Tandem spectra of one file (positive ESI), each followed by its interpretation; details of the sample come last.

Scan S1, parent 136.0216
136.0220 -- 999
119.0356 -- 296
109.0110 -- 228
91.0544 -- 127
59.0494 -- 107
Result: Ion formula probably C7H6NS+. The spectrum may be mixed. Eluted at 14.6 min. Collision energy 35.

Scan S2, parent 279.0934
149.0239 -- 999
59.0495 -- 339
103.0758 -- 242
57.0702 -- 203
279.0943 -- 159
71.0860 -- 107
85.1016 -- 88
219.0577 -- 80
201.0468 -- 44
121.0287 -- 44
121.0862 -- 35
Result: Ion formula probably C18H16OP+. Some main peaks are unassigned, so the spectrum may be mixed. The spectrum may be mixed. Eluted at 14.6 min. Collision energy 35.

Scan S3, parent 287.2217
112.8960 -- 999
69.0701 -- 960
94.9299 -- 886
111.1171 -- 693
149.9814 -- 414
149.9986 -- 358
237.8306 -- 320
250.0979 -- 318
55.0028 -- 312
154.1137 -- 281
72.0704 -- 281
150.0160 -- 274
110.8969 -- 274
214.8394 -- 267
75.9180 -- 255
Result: Ion formula probably C16H31O4+. Some main peaks are unassigned, so the spectrum may be mixed. Eluted at 14.6 min. Collision energy 35.

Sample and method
Source: Vibrio cholerae
Acquired on: Thermo Fusion Orbitrap
Material: bacterial cells
Method: hilic pos
Strain: N16961 background
Genotype: wild type
Run details: sample source: Bacterial origin
Study: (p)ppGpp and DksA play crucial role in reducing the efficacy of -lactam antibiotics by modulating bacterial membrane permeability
